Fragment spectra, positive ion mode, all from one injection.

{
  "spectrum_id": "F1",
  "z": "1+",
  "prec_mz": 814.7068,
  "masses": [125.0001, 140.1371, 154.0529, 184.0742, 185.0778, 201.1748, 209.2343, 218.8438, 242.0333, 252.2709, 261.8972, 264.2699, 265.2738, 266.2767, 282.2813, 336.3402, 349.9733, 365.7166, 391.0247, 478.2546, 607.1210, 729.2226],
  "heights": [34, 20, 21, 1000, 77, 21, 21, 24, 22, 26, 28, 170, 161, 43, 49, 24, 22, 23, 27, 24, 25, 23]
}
Tentatively the lipid CerP 48:1;O2 (C48H96NO6P, [M+H]+). Retention time: 24.7 min.

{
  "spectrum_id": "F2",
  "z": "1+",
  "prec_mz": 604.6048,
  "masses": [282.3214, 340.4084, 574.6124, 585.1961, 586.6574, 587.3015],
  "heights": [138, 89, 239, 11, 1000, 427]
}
Reads as inorganic or metal-containing ion. Retention time: 24.7 min.

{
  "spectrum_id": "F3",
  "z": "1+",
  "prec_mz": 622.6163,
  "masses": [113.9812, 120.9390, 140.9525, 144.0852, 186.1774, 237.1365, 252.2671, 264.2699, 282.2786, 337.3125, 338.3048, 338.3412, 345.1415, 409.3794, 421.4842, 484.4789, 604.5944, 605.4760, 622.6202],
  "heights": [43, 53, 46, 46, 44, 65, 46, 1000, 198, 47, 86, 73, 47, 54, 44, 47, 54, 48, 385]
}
Probably Cer 40:1;O2, C40H79NO3, as [M+H]+. This scan alone may not settle the call. Retention time: 24.7 min.

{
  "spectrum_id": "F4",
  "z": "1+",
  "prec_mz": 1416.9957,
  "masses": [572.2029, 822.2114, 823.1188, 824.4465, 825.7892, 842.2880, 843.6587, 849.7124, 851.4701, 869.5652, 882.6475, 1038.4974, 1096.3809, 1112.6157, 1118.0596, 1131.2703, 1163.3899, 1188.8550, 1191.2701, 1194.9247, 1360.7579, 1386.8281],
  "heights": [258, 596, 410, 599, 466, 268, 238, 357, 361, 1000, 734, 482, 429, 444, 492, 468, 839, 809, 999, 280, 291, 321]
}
Ion formula probably C77H144NO17P2+. Some main peaks are unassigned, so the spectrum may be mixed. Retention time: 24.7 min.

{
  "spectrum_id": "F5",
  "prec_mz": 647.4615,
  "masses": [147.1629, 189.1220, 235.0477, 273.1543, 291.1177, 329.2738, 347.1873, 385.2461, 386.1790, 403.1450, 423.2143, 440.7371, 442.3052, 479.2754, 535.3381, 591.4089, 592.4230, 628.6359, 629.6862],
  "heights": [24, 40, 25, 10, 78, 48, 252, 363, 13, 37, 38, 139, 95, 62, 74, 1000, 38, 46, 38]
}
The ion is C42H64O3P+. This scan alone may not settle the call. Retention time: 24.9 min.

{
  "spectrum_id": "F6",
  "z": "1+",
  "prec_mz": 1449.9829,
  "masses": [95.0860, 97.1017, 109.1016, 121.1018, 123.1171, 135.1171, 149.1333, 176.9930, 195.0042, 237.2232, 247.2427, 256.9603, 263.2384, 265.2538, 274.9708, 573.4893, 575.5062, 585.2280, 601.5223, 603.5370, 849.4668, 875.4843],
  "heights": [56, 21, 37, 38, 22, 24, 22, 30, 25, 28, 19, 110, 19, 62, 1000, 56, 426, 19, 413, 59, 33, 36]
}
Ion formula probably C79H144NaO17P2+. Retention time: 25.1 min.

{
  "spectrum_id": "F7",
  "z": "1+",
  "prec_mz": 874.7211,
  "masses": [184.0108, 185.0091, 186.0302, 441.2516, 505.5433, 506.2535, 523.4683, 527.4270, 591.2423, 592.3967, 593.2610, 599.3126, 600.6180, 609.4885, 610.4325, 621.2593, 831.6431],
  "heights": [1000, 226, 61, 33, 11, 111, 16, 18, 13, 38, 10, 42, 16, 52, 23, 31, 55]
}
Ion formula probably C50H99NO8P+. The selected precursor is its M+2 isotope peak. Retention time: 25.3 min.

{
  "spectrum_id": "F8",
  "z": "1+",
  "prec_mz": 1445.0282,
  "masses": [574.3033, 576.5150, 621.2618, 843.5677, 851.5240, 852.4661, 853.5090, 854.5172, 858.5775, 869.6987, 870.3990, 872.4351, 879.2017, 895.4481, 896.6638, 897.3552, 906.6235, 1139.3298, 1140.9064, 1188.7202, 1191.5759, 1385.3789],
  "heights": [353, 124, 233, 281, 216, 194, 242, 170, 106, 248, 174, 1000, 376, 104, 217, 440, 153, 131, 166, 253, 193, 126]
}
Ion formula probably C79H148NO17P2+. Some main peaks are unassigned, so the spectrum may be mixed. Retention time: 25.3 min.

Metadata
Sample origin: Homo sapiens
Acquired on: LTQ Orbitrap Velos
Run details: treatment: viral protein NSP11 plasmid; strain: HEK293T; material: cells; time: 48 h
Project: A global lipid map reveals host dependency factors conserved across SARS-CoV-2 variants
